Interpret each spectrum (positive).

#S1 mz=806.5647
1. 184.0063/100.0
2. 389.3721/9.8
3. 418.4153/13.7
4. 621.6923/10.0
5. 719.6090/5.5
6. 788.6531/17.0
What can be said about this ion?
Best ion formula, uncertain: C46H81NO8P+. RT 45.8 min.

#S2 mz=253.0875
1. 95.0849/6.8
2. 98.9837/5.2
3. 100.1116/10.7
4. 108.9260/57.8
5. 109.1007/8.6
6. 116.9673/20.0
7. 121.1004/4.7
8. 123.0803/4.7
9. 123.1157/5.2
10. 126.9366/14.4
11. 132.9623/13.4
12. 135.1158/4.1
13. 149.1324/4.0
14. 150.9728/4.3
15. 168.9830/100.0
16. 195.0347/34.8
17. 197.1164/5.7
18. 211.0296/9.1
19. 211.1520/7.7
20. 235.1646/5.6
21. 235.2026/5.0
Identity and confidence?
Fragments with one fitting formula: 123.1157 C9H15+, 109.1007 C8H13+, 95.0849 C7H11+. No formula scored well. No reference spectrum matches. RT 45.8 min.

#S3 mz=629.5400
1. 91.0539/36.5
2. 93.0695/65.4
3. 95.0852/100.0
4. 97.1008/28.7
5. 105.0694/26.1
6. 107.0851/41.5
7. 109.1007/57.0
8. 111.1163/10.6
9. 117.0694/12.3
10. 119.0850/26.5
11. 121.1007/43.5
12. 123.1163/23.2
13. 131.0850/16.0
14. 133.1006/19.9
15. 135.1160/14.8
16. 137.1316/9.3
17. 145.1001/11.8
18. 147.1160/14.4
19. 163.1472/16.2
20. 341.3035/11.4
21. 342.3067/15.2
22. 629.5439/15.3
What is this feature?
Fragments with one fitting formula: 163.1472 C12H19+, 147.1160 C11H15+, 145.1001 C11H13+, 137.1316 C10H17+, 135.1160 C10H15+, 133.1006 C10H13+, 131.0850 C10H11+, 123.1163 C9H15+, 121.1007 C9H13+, 119.0850 C9H11+, 117.0694 C9H9+, 111.1163 C8H15+, 109.1007 C8H13+, 107.0851 C8H11+, 105.0694 C8H9+, 97.1008 C7H13+, 95.0852 C7H11+, 93.0695 C7H9+, 91.0539 C7H7+. Tentative formulas, best first: C36H73N2O6+ (score 0.22, explains 96%). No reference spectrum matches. RT 46.4 min.

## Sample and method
Species: Mus musculus
MS platform: LTQ Orbitrap Velos
Study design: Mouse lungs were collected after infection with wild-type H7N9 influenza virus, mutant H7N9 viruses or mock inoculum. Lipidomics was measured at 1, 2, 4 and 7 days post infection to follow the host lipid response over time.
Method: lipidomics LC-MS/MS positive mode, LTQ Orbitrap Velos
Time: 1 days
Material: lung
Project: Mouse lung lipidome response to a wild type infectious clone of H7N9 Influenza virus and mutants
